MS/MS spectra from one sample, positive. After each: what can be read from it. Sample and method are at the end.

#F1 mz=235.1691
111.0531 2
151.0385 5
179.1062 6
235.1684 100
C15H23O2+; most likely C15H22O2 as [M+H]+. No structure assigned. tR 9.4 min.

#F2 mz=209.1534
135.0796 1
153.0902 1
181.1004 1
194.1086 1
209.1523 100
C13H21O2+; most likely C13H20O2 as [M+H]+. No structure assigned. tR 9.3 min.

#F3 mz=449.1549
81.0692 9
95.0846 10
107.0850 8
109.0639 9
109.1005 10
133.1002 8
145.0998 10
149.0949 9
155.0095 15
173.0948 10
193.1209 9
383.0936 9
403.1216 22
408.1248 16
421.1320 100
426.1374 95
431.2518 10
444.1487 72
Low-mass fragments fit 133.1002 C10H13+, 109.1005 C8H13+, 107.0850 C8H11+, 95.0846 C7H11+, 81.0692 C6H9+. tR 9.7 min.

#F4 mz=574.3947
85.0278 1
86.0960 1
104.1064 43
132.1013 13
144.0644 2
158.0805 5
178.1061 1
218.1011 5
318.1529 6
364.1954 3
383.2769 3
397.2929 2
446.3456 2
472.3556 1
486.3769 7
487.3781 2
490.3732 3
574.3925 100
Tentative formulas, best first: C30H56NO9+ 0.77. If C30H56NO9+: fragment formulas: 490.3732 C26H52NO7+, 486.3769 C27H52NO6+, 446.3456 C24H48NO6+, 397.2929 C23H41O5+, 383.2769 C22H39O5+, 364.1954 C16H30NO8+, 318.1529 C14H24NO7+, 218.1011 C9H16NO5+, 158.0805 C7H12NO3+. tR 9.5 min.

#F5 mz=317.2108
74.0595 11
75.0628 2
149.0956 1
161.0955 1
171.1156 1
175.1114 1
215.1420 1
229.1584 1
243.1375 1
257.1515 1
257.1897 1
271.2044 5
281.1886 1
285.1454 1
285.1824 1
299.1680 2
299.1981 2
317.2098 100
C20H29O3+; most likely C20H28O3 as [M+H]+. No structure assigned. tR 9.2 min.

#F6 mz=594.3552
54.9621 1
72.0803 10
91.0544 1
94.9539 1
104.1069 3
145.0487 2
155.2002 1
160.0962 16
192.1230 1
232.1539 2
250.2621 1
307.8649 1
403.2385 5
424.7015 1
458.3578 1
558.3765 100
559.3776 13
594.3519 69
Precursor loses HCl to 558.3765. Low-mass fragments fit 160.0962 C7H14NO3+, 72.0803 C4H10N+. tR 9.5 min.

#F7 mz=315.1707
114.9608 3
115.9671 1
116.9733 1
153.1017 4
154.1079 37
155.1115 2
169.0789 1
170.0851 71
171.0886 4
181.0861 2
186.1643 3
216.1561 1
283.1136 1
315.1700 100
Low-mass fragments fit 154.1079 C6H12N5+, 153.1017 C8H13N2O+. tR 9.3 min.

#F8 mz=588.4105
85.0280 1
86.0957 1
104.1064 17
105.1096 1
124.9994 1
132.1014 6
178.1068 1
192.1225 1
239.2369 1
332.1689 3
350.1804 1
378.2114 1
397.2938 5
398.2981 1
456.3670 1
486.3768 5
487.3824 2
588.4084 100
Tentative formulas, best first: C31H58NO9+ 0.77. If C31H58NO9+: assigned ions: 486.3768 C27H52NO6+, 456.3670 C26H50NO5+, 397.2938 C23H41O5+, 350.1804 C15H28NO8+, 332.1689 C15H26NO7+, 178.1068 C7H16NO4+, 85.0280 C4H5O2+. tR 9.6 min.

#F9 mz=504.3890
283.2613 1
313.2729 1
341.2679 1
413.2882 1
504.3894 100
Best ion formula, uncertain: C27H54NO7+. This scan alone may not settle the call. Estimated probability 0.88. tR 9.5 min.
Peak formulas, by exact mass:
m/z 504.3894 C27H54NO7+ precursor
m/z 341.2679 C20H37O4+
m/z 313.2729 C19H37O3+
m/z 283.2613 C18H35O2+

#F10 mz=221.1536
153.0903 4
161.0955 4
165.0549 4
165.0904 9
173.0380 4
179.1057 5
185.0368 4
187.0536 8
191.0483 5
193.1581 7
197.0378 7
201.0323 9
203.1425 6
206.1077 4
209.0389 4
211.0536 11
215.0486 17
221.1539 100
C14H21O2+; most likely C14H20O2 as [M+H]+. No structure assigned. tR 9.6 min.

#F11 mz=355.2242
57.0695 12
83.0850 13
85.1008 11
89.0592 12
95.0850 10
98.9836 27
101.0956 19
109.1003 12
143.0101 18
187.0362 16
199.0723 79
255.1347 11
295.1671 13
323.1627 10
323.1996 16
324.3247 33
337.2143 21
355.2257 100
Best ion formula, uncertain: C23H31O3+. Estimated probability 0.63. tR 9.5 min.
Peak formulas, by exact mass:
m/z 355.2257 C23H31O3+ precursor
m/z 337.2143 C23H29O2+
m/z 323.1996 C22H27O2+
m/z 295.1671 C20H23O2+
m/z 109.1003 C8H13+
m/z 101.0956 C6H13O+
m/z 95.0850 C7H11+
m/z 85.1008 C6H13+
m/z 83.0850 C6H11+
m/z 57.0695 C4H9+

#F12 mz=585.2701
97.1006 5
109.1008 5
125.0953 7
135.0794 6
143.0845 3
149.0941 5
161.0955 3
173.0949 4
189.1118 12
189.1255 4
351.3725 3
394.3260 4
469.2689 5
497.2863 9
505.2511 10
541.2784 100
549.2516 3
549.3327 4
Best ion formula, uncertain: C33H37N4O6+. Estimated probability 0.69. tR 9.5 min.
Peak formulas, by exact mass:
m/z 541.2784 C32H37N4O4+
m/z 173.0949 C12H13O+
m/z 135.0794 C9H11O+
m/z 125.0953 C8H13O+
m/z 109.1008 C8H13+
m/z 97.1006 C7H13+
Structure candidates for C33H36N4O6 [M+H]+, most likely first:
C=Cc1c2[nH]c(c1C)C=C1NC(=C(CC(=O)O)c3[nH]c(cc3C(=O)O)C=c3[nH]c(c(C)c3CC)=C2)C(CCC(=O)O)C1C 0.11
CCc1c2[nH]c(c1=CO)=Cc1[nH]c(c(C)c1C)C=C1NC(C3=c4[nH]c(c(C)c4C(=O)C3C(=O)O)=C2)C(CCC(=O)O)C1C 0.05
C=Cc1c2[nH]c(c1C)C=C1NC(=C(CC(=O)O)c3[nH]c(c(C)c3C(=O)O)C=c3[nH]c(cc3CC)=C2)C(CCC(=O)O)C1C 0.04
C=Cc1c2[nH]c(c1C)C=C1NC(=C(C(=O)O)c3[nH]c(c(C)c3C(=O)O)C=c3[nH]c(c(C)c3CC)=C2)C(CCC(=O)O)C1C 0.04
something else 0.76

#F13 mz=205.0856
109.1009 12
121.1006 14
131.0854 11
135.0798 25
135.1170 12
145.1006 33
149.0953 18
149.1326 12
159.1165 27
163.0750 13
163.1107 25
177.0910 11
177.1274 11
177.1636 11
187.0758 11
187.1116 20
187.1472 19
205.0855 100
Composition C12H13O3+; not identified further. May be an in-source fragment. tR 9.7 min.

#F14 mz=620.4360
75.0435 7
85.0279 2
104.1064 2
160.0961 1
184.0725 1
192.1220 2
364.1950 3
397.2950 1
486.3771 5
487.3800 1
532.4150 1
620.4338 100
Best ion formula, uncertain: C32H62NO10+. This scan alone may not settle the call. Estimated probability 0.89. tR 9.7 min.
Peak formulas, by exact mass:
m/z 620.4338 C32H62NO10+ precursor
m/z 486.3771 C27H52NO6+
m/z 364.1950 C16H30NO8+
m/z 192.1220 C8H18NO4+
m/z 184.0725 C9H12O4+•
m/z 160.0961 C7H14NO3+
m/z 85.0279 C4H5O2+
m/z 75.0435 C3H7O2+

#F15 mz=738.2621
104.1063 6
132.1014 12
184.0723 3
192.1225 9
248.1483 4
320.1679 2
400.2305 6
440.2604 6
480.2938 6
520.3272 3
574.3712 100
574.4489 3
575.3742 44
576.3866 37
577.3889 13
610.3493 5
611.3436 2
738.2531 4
Low-mass fragments fit 132.1014 C6H14NO2+, 104.1063 C5H14NO+. tR 9.2 min.

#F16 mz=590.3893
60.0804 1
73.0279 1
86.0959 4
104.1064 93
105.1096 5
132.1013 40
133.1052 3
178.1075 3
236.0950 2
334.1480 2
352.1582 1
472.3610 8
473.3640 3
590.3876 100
Tentative formulas, best first: C30H56NO10+ 0.74. Low-mass fragments fit 132.1013 C6H14NO2+, 104.1064 C5H14NO+. tR 9.2 min.

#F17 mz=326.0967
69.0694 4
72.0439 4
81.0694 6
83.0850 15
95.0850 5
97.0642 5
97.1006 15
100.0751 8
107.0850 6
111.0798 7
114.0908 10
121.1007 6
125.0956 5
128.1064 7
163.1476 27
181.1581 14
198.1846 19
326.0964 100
Low-mass fragments fit 128.1064 C7H14NO+, 125.0956 C8H13O+, 121.1007 C9H13+, 114.0908 C6H12NO+, 111.0798 C7H11O+, 107.0850 C8H11+, 100.0751 C5H10NO+, 97.1006 C7H13+, 97.0642 C6H9O+, 95.0850 C7H11+, 83.0850 C6H11+, 81.0694 C6H9+, 72.0439 C3H6NO+, 69.0694 C5H9+. tR 9.2 min.

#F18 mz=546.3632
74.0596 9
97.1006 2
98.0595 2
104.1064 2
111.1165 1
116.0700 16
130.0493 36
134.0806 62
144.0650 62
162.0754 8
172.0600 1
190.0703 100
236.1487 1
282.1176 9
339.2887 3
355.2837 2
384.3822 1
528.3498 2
Best ion formula, uncertain: C28H52NO9+. Estimated probability 0.51. tR 9.5 min.
Peak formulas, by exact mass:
m/z 282.1176 C10H20NO8+
m/z 190.0703 C7H12NO5+
m/z 162.0754 C6H12NO4+
m/z 144.0650 C6H10NO3+
m/z 134.0806 C5H12NO3+
m/z 130.0493 C5H8NO3+
m/z 116.0700 C5H10NO2+
m/z 74.0596 C3H8NO+

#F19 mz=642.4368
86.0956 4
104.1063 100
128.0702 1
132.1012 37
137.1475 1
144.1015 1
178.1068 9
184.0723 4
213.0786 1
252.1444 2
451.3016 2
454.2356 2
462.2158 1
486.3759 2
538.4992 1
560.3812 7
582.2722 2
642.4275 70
Tentative formulas, best first: C38H60NO7+ 0.47. Low-mass fragments fit 132.1012 C6H14NO2+, 104.1063 C5H14NO+. tR 9.5 min.

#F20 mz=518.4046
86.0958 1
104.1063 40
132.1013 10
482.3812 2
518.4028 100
[M+H]+ of C28H55NO7; a weak lead is LDGCC 18:0, CCCCCCCCCCCCCCCCCC(=O)OCC(O)COC(OCC[N+](C)(C)C)C(=O)[O-] or something close to it. Estimated probability 0.61. tR 9.7 min.
Peak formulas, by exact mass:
m/z 518.4028 C28H56NO7+ precursor
m/z 482.3812 C28H52NO5+
m/z 132.1013 C6H14NO2+
m/z 104.1063 C5H14NO+
Structure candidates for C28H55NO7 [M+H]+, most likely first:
LDGCC 18:0, CCCCCCCCCCCCCCCCCC(=O)OCC(O)COC(OCC[N+](C)(C)C)C(=O)[O-] 0.61
something else 0.39

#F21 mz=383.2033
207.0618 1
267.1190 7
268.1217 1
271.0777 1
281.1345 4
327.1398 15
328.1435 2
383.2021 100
[M+Na]+ of C18H32O7, probably Tributyl citrate, CCCCOC(=O)CC(O)(CC(=O)OCCCC)C(=O)OCCCC. Likely class: Carboxylic acids and derivatives. Estimated probability 0.86. tR 9.7 min.
Peak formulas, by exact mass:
m/z 383.2021 C18H32NaO7+ precursor
m/z 327.1398 C14H24NaO7+
m/z 281.1345 C13H22NaO5+
m/z 267.1190 C12H20NaO5+
m/z 207.0618 C9H12NaO4+
Structure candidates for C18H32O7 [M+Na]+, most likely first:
Tributyl citrate, CCCCOC(=O)CC(O)(CC(=O)OCCCC)C(=O)OCCCC 0.86
tris(2-methylpropyl) 2-hydroxypropane-1,2,3-tricarboxylate, CC(C)COC(=O)CC(O)(CC(=O)OCC(C)C)C(=O)OCC(C)C 0.06
something else 0.08

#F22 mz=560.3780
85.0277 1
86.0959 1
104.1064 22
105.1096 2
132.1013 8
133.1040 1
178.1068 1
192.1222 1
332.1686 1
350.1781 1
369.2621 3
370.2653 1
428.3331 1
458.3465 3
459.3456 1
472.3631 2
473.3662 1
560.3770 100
Low-mass fragments fit 132.1013 C6H14NO2+, 104.1064 C5H14NO+. tR 9.2 min.

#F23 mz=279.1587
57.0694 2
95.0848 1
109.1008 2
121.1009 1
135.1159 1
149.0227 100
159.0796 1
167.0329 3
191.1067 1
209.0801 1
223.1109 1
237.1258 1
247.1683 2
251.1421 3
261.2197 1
C16H23O4+; most likely C16H22O4 as [M+H]+. No structure assigned. Estimated probability 0.99. tR 9.7 min.
Peak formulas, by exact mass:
m/z 149.0227 C8H5O3+
Structure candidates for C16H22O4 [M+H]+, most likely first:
Dibutyl phthalate, CCCCOC(=O)c1ccccc1C(=O)OCCCC 0.30
Diisobutyl phthalate, CC(C)COC(=O)c1ccccc1C(=O)OCC(C)C 0.17
something else 0.53

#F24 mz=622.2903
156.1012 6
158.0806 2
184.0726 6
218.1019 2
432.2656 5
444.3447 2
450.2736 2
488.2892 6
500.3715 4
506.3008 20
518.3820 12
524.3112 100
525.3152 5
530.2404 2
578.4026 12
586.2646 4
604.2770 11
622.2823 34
Tentative formulas, best first: C33H46NNaO7P+ 0.21. Precursor loses H2O to 604.2770, H3PO4 to 524.3112. Low-mass fragments fit 156.1012 C8H14NO2+. tR 9.3 min.

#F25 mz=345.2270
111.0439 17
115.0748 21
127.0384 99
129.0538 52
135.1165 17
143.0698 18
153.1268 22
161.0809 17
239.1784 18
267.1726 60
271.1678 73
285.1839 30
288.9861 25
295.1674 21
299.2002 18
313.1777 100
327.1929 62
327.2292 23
Composition C18H33O6+; not identified further. This scan alone may not settle the call. tR 9.5 min.

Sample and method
Source given for the study: environmental samples
MS platform: LTQ Orbitrap Elite
Material: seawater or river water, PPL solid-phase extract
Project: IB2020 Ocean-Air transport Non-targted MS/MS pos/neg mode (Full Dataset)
